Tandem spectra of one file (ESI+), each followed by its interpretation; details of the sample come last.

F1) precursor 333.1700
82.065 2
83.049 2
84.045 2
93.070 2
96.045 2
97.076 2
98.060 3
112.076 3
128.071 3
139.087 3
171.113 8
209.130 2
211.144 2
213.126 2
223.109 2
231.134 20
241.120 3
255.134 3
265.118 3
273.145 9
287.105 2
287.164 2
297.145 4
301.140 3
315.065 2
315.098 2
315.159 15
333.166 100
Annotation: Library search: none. Formula: undetermined. Mass differences fit H2O to 315.159, CH2O2 to 287.164. Small ions: 139.087 C7H11N2O+, 112.076 C6H10NO+, 98.060 C5H8NO+, 97.076 C5H9N2+, 96.045 C5H6NO+, 93.070 C7H9+, 84.045 C4H6NO+, 83.049 C5H7O+, 82.065 C5H8N+. Eluted at 1.0 min.

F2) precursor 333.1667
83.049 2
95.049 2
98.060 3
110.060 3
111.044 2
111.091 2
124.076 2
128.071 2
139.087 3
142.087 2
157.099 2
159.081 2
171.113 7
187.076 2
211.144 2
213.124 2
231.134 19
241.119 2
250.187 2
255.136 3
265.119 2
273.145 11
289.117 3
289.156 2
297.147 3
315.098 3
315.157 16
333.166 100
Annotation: C14H25N2O7+; most likely C14H24N2O7 as [M+H]+. No structure assigned. Eluted at 1.0 min.
Fragment ions: 333.166 C14H25N2O7+ precursor; 273.145 C12H21N2O5+ loss of C2H4O2; 265.119 C13H17N2O4+ loss of CH8O3; 241.119 C11H17N2O4+ loss of C3H8O3; 231.134 C10H19N2O4+; 213.124 C10H17N2O3+; 211.144 C11H19N2O2+; 187.076 C12H11O2+; 171.113 C8H15N2O2+; 159.081 C11H11O+; 142.087 C7H12NO2+; 139.087 C7H11N2O+; 128.071 C6H10NO2+; 124.076 C7H10NO+; 111.091 C6H11N2+; 111.044 C6H7O2+; 110.060 C6H8NO+; 98.060 C5H8NO+; 95.049 C6H7O+; 83.049 C5H7O+

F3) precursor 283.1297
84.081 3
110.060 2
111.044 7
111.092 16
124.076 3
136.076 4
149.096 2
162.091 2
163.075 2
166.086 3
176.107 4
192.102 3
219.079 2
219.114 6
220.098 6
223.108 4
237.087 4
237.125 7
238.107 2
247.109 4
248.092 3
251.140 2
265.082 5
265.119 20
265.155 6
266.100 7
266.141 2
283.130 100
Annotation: Best ion formula, uncertain: C13H19N2O5+. Eluted at 1.0 min.
Fragment ions: 283.130 C13H19N2O5+ precursor; 265.119 C13H17N2O4+ loss of H2O; 248.092 C13H14NO4+ loss of H2O + NH3; 238.107 C12H16NO4+ loss of CH3NO; 237.125 C12H17N2O3+ loss of CH2O2; 237.087 C11H13N2O4+ loss of C2H6O; 223.108 C11H15N2O3+ loss of C2H4O2; 220.098 C12H14NO3+ loss of CH5NO2; 219.114 C12H15N2O2+ loss of CH2O2 + H2O; 192.102 C11H14NO2+ loss of C2H5NO3; 176.107 C11H14NO+; 166.086 C9H12NO2+; 163.075 C10H11O2+; 162.091 C10H12NO+; 149.096 C10H13O+; 136.076 C8H10NO+; 124.076 C7H10NO+; 111.092 C6H11N2+; 111.044 C6H7O2+; 110.060 C6H8NO+; 84.081 C5H10N+

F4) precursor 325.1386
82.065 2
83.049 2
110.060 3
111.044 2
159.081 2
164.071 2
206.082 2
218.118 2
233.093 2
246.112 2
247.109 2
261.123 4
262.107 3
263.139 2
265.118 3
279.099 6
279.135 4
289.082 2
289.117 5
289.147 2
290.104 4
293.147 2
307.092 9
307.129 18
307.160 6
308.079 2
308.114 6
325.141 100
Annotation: Best ion formula, uncertain: C15H21N2O6+. Eluted at 1.0 min.
Fragment ions: 325.141 C15H21N2O6+ precursor; 308.114 C15H18NO6+ loss of NH3; 307.129 C15H19N2O5+ loss of H2O; 290.104 C15H16NO5+ loss of H2O + NH3; 289.117 C15H17N2O4+ loss of 2 H2O; 279.135 C14H19N2O4+ loss of CH2O2; 279.099 C13H15N2O5+ loss of C2H6O; 265.118 C13H17N2O4+ loss of C2H4O2; 263.139 C14H19N2O3+ loss of CH2O3; 262.107 C14H16NO4+ loss of CH5NO2; 261.123 C14H17N2O3+ loss of CH2O2 + H2O; 247.109 C13H15N2O3+ loss of C2H6O3; 246.112 C14H16NO3+ loss of CH5NO3; 218.118 C13H16NO2+; 206.082 C11H12NO3+; 164.071 C9H10NO2+; 159.081 C11H11O+; 111.044 C6H7O2+; 110.060 C6H8NO+; 83.049 C5H7O+; 82.065 C5H8N+

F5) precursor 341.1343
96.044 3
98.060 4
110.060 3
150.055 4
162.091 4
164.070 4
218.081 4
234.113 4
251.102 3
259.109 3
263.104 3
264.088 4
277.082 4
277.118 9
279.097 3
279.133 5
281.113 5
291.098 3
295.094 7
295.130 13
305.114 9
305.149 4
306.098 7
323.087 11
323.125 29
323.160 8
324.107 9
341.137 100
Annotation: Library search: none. Formula: undetermined. Mass differences fit NH3 to 324.107, 2 H2O to 305.114, CH2O2 to 295.130, CH2O2 + H2O to 277.118. Small ions: 110.060 C6H8NO+, 98.060 C5H8NO+, 96.044 C5H6NO+. Eluted at 1.0 min.

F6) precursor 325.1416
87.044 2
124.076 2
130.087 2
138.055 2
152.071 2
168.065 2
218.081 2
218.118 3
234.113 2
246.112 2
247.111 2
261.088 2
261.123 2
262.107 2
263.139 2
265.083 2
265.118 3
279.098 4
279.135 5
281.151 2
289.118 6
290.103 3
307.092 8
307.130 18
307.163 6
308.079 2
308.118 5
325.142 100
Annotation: C15H21N2O6+; most likely C15H20N2O6 as [M+H]+. No structure assigned. Eluted at 1.0 min.
Fragment ions: 325.142 C15H21N2O6+ precursor; 307.130 C15H19N2O5+ loss of H2O; 290.103 C15H16NO5+ loss of H2O + NH3; 289.118 C15H17N2O4+ loss of 2 H2O; 281.151 C14H21N2O4+ loss of CO2; 279.135 C14H19N2O4+ loss of CH2O2; 279.098 C13H15N2O5+ loss of C2H6O; 265.118 C13H17N2O4+ loss of C2H4O2; 265.083 C12H13N2O5+ loss of C3H8O; 263.139 C14H19N2O3+ loss of CH2O3; 262.107 C14H16NO4+ loss of CH5NO2; 261.123 C14H17N2O3+ loss of CH2O2 + H2O; 261.088 C13H13N2O4+ loss of C2H8O2; 246.112 C14H16NO3+ loss of CH5NO3; 234.113 C13H16NO3+ loss of C2H5NO3; 218.118 C13H16NO2+; 218.081 C12H12NO3+; 168.065 C8H10NO3+; 152.071 C8H10NO2+; 138.055 C7H8NO2+; 130.087 C6H12NO2+; 124.076 C7H10NO+; 87.044 C4H7O2+

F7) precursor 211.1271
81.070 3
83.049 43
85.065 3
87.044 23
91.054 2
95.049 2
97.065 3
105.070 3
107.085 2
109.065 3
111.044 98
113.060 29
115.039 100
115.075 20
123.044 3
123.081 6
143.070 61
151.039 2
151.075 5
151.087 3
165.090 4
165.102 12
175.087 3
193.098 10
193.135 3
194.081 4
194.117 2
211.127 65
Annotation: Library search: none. Formula: undetermined. Eluted at 1.0 min.

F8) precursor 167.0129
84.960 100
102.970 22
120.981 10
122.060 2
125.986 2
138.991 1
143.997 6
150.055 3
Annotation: Reads as inorganic or metal-containing ion. Eluted at 1.0 min.

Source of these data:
Source given for the study: environmental samples
Instrument: Q Exactive
Sample: setting: Station M; extract: solid phase extraction (PPL), methanol; method: C18 reverse phase, Q Exactive, positive ESI; material: dissolved organic matter from seawater (PPL extract)
Project: Lab ETNP 2017 and 2018
Tags: DOM, marine metabolomes
Repository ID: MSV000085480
